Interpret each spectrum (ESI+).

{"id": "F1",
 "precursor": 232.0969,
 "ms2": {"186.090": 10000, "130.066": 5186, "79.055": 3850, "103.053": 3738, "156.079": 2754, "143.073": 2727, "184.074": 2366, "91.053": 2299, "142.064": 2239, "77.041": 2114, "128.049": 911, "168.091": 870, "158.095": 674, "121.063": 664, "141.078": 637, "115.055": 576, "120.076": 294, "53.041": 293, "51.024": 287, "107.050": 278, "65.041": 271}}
Likely formula C13H13NO3 ([M+H]+, ion C13H14NO3+). Eluted at 654 s.

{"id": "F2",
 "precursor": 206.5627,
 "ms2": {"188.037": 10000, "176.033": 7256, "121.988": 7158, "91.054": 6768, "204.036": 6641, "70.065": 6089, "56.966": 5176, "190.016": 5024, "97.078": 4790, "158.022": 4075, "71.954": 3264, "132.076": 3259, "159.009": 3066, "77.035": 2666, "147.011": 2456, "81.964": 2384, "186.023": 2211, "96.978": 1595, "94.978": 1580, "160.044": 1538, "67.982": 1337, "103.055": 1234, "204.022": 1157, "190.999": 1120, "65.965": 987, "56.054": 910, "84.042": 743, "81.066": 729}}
Unknown. Eluted at 655 s.

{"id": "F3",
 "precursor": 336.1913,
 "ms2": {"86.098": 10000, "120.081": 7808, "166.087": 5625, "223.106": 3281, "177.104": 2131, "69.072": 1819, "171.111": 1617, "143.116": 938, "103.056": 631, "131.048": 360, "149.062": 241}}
Best ion formula, uncertain: C17H26N3O4+. The call may need more than this one scan. Eluted at 655 s.

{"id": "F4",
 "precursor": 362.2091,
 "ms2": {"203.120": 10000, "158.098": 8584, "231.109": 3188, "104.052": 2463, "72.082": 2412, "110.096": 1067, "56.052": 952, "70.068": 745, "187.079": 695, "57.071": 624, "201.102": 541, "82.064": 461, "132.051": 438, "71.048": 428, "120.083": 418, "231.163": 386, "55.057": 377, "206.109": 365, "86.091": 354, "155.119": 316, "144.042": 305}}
Best ion formula, uncertain: C16H32N3O4S+. This scan alone may not settle the call. Eluted at 655 s.

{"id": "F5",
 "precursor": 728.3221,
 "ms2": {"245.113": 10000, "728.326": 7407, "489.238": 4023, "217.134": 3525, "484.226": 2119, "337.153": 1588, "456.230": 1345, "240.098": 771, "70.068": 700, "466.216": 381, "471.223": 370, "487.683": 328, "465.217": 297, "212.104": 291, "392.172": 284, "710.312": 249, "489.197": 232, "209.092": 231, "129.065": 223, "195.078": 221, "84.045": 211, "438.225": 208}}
No confident match or formula. Eluted at 655 s.

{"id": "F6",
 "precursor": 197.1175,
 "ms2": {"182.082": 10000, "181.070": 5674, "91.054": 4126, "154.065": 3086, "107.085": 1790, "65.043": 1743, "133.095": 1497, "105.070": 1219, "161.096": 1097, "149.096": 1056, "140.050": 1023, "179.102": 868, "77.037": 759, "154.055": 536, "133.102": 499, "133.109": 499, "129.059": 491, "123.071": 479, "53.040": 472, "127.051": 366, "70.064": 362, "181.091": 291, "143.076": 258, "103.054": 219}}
By mass alone: 107.085 C8H11+, 105.070 C8H9+, 91.054 C7H7+. Eluted at 656 s.

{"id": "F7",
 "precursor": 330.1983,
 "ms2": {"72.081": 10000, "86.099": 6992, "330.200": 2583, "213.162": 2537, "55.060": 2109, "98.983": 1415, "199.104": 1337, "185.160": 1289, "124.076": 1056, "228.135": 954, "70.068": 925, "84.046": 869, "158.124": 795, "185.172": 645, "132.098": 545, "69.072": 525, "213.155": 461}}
By mass alone: 84.046 C4H6NO+, 72.081 C4H10N+. Eluted at 657 s.

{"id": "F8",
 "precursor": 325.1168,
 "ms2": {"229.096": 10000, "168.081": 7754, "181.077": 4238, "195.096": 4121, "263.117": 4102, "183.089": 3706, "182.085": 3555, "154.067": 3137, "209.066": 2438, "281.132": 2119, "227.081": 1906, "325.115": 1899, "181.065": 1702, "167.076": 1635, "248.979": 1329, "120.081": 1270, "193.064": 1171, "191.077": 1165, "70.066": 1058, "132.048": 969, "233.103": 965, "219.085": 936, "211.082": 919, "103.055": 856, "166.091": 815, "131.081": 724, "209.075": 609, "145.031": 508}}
By mass alone: 131.081 C5H11N2O2+, 120.081 C8H10N+, 103.055 C8H7+, 70.066 C4H8N+. Eluted at 658 s.

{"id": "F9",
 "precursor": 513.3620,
 "ms2": {"257.186": [10000, "C13H25N2O3+"], "144.102": [7266, "C7H14NO2+"], "70.066": [442, "C4H8N+"], "86.098": [439, "C5H12N+"], "116.074": 341, "495.256": 235, "399.171": 211}}
Best ion formula, uncertain: C26H49N4O6+. Confidence 0.81. Eluted at 658 s.

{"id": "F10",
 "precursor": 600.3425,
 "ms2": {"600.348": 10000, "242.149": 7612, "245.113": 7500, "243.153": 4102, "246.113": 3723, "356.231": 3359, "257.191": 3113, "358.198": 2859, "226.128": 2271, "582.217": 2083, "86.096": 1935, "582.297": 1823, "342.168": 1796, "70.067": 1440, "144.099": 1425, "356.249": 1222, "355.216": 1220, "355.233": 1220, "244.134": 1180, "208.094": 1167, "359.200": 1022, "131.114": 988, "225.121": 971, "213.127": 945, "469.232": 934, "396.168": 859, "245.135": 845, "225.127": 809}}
Likely formula C27H46N6O9 ([M+H]+, ion C27H47N6O9+). The selected precursor is its M+1 isotope peak. Confidence 0.86. Eluted at 658 s.

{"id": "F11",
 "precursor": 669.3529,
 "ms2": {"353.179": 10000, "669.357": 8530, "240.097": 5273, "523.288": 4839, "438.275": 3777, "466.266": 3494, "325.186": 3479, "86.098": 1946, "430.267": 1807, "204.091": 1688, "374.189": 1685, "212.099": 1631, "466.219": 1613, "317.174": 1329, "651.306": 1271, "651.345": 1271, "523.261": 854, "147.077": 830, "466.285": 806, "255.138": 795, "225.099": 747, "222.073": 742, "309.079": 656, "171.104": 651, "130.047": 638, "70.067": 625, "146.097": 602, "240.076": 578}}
Mass differences fit H2O to 651.345. By mass alone: 146.097 C10H12N+. Eluted at 658 s.

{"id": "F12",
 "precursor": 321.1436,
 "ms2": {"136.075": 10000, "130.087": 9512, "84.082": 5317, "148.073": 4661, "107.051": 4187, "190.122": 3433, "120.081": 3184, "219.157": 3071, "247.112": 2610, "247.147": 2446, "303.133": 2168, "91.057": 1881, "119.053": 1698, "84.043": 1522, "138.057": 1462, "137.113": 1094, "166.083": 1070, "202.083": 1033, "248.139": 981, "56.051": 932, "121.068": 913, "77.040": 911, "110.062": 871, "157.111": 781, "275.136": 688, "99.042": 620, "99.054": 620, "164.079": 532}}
Best ion formula, uncertain: C16H21N2O5+. This ion alone may not settle the call. Eluted at 659 s.

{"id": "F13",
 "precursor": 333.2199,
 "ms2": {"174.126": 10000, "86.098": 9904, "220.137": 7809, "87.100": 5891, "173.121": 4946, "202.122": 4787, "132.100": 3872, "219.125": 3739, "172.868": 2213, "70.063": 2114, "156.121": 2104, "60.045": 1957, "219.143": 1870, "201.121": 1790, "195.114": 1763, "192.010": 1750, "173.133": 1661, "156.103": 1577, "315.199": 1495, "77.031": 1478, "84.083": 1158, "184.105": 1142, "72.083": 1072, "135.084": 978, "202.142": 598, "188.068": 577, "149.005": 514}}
The ion is C15H30N3O5+. The selected precursor is its M+1 isotope peak. Eluted at 659 s.

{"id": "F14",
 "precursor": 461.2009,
 "ms2": {"253.117": [10000, "C12H17N2O4+"], "166.087": [6157, "C9H12NO2+"], "120.081": [5913, "C8H10N+"], "181.097": [4792, "C9H13N2O2+"], "207.112": [3279, "C11H15N2O2+"], "70.067": 2888, "209.092": [2610, "C10H13N2O3+"], "235.106": 2136, "443.177": 1550, "245.112": 1523, "116.071": [1337, "C5H10NO2+"], "60.047": 1196, "240.097": 652, "397.204": 629, "86.100": 610, "296.129": [588, "C18H18NO3+ (loss of C4H11N3O4)"], "84.042": 555, "300.124": [547, "C17H18NO4+ (loss of C5H11N3O3)"], "397.180": 524, "415.190": 482, "144.078": 442, "162.098": 402, "296.112": 362, "279.171": 352, "257.128": 337, "232.104": 320, "185.093": 286, "171.080": 275}}
Likely formula C22H28N4O7 ([M+H]+, ion C22H29N4O7+). Confidence 0.81. Eluted at 659 s.

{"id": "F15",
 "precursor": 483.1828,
 "ms2": {"483.186": [10000, "C22H28N4NaO7+ (precursor)"], "212.101": [4658, "C7H15N3NaO3+"], "211.097": 4082, "336.119": 3625, "193.081": [1919, "C6H13N2O5+"], "194.086": 1550, "168.074": [741, "C5H11N3NaO2+"], "166.090": 698, "249.088": 665, "151.076": [629, "C9H11O2+"], "167.069": [544, "C7H12NaO3+"], "165.088": 541, "161.057": 496, "368.232": 462, "133.067": 451, "107.056": 436, "209.086": 435, "149.062": 404, "255.145": 385, "70.068": 378, "436.477": 377, "245.135": 377, "318.108": 376, "215.127": 353, "91.054": [345, "C7H7+"], "318.098": 322, "177.064": [320, "C7H10N2NaO2+"], "164.049": 308}}
Likely formula C22H28N4O7 ([M+Na]+, ion C22H28N4NaO7+). This ion alone may not settle the call. Confidence 0.77. Eluted at 659 s.

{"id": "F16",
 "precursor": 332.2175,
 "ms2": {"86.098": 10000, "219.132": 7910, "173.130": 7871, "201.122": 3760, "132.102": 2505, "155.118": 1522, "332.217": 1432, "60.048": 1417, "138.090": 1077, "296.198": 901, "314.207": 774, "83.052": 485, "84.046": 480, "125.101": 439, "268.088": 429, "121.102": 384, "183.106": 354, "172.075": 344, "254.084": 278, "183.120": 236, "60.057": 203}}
The ion is C15H30N3O5+. Eluted at 660 s.

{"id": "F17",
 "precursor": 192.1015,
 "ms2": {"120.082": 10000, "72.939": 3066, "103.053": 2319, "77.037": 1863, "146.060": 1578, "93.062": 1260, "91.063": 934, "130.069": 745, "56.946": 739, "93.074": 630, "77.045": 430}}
Best ion formula, uncertain: C11H14NO2+. This scan alone may not settle the call. Eluted at 661 s.

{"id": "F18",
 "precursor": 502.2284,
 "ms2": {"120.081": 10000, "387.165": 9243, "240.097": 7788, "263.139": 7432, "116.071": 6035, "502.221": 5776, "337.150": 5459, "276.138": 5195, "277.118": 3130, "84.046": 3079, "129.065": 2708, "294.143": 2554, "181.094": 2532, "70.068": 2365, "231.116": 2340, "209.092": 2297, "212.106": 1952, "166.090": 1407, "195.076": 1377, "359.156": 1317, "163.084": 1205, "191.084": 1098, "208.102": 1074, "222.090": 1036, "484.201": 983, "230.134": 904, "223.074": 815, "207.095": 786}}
By mass alone: 120.081 C8H10N+, 116.071 C5H10NO2+, 84.046 C4H6NO+. Eluted at 661 s.

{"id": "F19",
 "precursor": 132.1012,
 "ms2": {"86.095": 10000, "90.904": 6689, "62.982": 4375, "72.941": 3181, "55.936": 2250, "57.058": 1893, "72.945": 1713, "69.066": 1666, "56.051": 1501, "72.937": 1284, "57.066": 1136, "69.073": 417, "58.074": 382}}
The ion is C6H14NO2+. Possibly formed in the source. Some main peaks are unassigned, so the spectrum may be mixed. Eluted at 662 s.

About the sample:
Source given for the study: vinegar
MS platform: Agilent 5977B,  TripleTOF5600
Material: commercial vinegar
Title: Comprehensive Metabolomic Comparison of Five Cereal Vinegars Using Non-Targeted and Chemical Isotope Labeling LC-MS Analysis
